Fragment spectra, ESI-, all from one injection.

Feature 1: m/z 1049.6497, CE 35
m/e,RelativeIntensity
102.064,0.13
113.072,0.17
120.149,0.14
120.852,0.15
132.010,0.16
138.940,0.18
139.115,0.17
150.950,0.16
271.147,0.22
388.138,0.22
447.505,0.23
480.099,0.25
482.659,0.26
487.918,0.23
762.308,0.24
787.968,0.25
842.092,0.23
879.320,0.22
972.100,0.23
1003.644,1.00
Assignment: Losses from the precursor: CH2O2 to 1003.644. Retention time: 243 s.

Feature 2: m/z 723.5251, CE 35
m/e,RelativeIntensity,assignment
116.072,0.03,
130.087,0.04,C6H12NO2-
168.114,0.06,C8H14N3O-
186.125,0.05,C8H16N3O2-
282.281,0.05,C18H36NO-
411.262,0.05,C20H35N4O5-
434.376,0.28,C26H48N3O2-
452.387,0.29,
482.398,0.15,
677.525,1.00,C38H69N4O6- (loss of CH2O2)
Assignment: Tentative composition C39H71N4O8-. Retention time: 244 s.

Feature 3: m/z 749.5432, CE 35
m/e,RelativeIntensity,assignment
129.071,0.03,
133.028,0.03,
168.113,0.06,C8H14N3O-
186.124,0.04,C8H16N3O2-
217.026,0.04,
279.247,0.04,
293.763,0.04,
298.248,0.05,C16H32N3O2-
366.279,0.04,
377.316,0.08,
411.259,0.05,C20H35N4O5-
460.389,0.32,C28H50N3O2-
478.399,0.25,
508.410,0.15,
703.535,1.00,C40H71N4O6- (loss of CH2O2)
749.554,0.15,
Assignment: Tentative composition C41H73N4O8-. Retention time: 244 s.

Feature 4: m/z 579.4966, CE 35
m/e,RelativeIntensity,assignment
155.107,0.02,
279.232,0.08,C18H31O2-
281.247,0.13,C18H33O2-
297.242,0.65,C18H33O3-
299.258,0.21,C18H35O3-
579.497,1.00,C36H67O5- (precursor)
Assignment: Tentative composition C36H67O5-. Class: Fatty Acyls. Retention time: 245 s.

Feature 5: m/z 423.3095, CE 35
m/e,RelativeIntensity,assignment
66.944,0.09,
81.034,0.26,C5H5O-
109.029,1.00,C6H5O2-
110.123,0.10,
152.065,0.10,
332.177,0.10,
423.310,0.63,C25H43O5- (precursor)
Assignment: Tentative composition C25H43O5-. This scan alone may not settle the call. Retention time: 245 s.

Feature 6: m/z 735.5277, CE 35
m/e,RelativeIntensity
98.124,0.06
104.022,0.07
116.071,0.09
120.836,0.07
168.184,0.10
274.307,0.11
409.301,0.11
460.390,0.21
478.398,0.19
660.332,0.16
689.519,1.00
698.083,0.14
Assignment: Ranked ion formulas (unconfirmed): C40H71N4O8- (59% of fragment height). Losses from the precursor: CH2O2 to 689.519. Retention time: 245 s.

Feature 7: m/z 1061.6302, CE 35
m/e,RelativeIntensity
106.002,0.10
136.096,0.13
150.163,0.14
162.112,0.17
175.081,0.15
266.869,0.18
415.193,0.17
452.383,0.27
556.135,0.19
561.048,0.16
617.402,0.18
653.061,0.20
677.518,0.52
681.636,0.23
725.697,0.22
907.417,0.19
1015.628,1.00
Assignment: Losses from the precursor: CH2O2 to 1015.628. Retention time: 245 s.

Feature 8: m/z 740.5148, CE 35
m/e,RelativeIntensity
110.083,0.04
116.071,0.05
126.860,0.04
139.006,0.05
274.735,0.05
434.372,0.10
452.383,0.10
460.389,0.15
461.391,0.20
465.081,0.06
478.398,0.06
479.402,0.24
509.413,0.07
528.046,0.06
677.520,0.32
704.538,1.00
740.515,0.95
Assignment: Losses from the precursor: HCl to 704.538. Retention time: 245 s.

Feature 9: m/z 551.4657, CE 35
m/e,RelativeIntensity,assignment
253.216,1.00,C16H29O2-
254.220,0.67,
269.211,0.50,C16H29O3-
270.216,0.29,
281.247,0.51,C18H33O2-
282.251,0.60,
297.242,0.67,C18H33O3-
298.246,0.49,
375.964,0.21,
Assignment: Tentative composition C34H63O5-. Retention time: 246 s.

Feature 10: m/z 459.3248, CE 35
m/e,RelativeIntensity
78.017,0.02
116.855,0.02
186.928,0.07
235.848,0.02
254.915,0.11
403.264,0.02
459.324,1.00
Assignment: Tentative composition C32H43O2-. This ion alone may not settle the call. Retention time: 247 s.

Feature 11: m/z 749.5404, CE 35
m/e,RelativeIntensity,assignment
116.071,0.05,C5H10NO2-
168.113,0.08,C8H14N3O-
186.124,0.09,C8H16N3O2-
298.248,0.05,C16H32N3O2-
308.294,0.03,
411.259,0.06,C20H35N4O5-
460.388,0.37,C28H50N3O2-
478.399,0.32,
508.409,0.15,
703.534,1.00,C40H71N4O6- (loss of CH2O2)
Assignment: Tentative composition C41H73N4O8-. Retention time: 247 s.

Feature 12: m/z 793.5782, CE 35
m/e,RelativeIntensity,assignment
92.930,0.14,
93.880,0.14,
105.125,0.17,
112.985,0.80,
125.096,0.60,C8H13O-
187.097,0.64,C9H15O4-
243.122,0.29,C12H19O5-
246.089,0.31,
261.133,0.33,C12H21O6-
267.195,0.31,C16H27O3-
637.694,0.41,
703.534,1.00,
Assignment: Likely formula C46H82O10 ([M-H]-, ion C46H81O10-). Class: Glycerolipids. This scan alone may not settle the call. Retention time: 248 s.

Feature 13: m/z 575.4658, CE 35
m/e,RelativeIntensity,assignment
78.034,0.05,
85.919,0.05,
119.895,0.05,
120.942,0.06,
129.162,0.06,
179.894,0.05,
279.232,0.10,C18H31O2-
281.247,0.35,C18H33O2-
282.251,0.12,
295.226,1.00,C18H31O3-
297.242,0.12,C18H33O3-
299.258,0.15,C18H35O3-
304.914,0.06,
372.972,0.06,
391.293,0.06,
405.338,0.06,C26H45O3- (loss of C10H18O2)
Assignment: Likely formula C36H64O5 ([M-H]-, ion C36H63O5-). This scan alone may not settle the call. Retention time: 248 s.
Possible structures for C36H64O5 [M-H]- (probability): CCCCCCCCC=CCCCCCCCC(=O)OC(C=CC1OC1CCCCCCCC(=O)O)CCCCC (in silico) 0.06 | 13-[(Z)-octadec-9-enoyl]oxy-12-oxooctadec-9-enoic acid, CCCCCCCCC=CCCCCCCCC(=O)OC(CCCCC)C(=O)CC=CCCCCCCCC(=O)O 0.05 | none of these 0.89

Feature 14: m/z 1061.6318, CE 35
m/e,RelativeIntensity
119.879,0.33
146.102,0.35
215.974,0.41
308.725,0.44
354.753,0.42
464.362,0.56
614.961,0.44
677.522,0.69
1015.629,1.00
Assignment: Tentative composition C58H94O15P-. Retention time: 248 s.

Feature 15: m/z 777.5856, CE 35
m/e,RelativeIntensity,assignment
97.065,0.04,C6H9O-
98.085,0.04,
98.980,0.03,
122.159,0.04,
125.096,0.40,C8H13O-
125.101,0.07,
133.029,0.04,C8H5O2-
136.082,0.05,
146.827,0.05,
187.096,0.21,C9H15O4-
204.913,0.05,
253.216,0.16,C16H29O2-
261.133,0.11,C12H21O6-
297.241,0.31,C18H33O3-
436.899,0.07,
496.463,0.08,
525.379,0.10,C30H53O7-
541.371,0.09,C30H53O8-
594.838,0.06,
638.316,0.07,
663.990,0.07,
777.585,1.00,C46H81O9- (precursor)
Assignment: Tentative composition C46H81O9-. Retention time: 249 s.

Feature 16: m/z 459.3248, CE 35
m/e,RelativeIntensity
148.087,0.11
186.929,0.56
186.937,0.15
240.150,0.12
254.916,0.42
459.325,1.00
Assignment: Tentative composition C32H43O2-. This ion alone may not settle the call. Some main peaks are unassigned, so the spectrum may be mixed. The spectrum may be mixed. Retention time: 250 s.

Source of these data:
MS platform: Obitrap ID-X Tribrid
Study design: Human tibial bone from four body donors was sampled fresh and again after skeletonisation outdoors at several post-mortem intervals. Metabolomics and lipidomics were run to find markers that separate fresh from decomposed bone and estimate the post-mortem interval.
Method: HILIC, negative ESI, metabolomics
Run type: pooled QC
Run details: material: Bone
Dataset: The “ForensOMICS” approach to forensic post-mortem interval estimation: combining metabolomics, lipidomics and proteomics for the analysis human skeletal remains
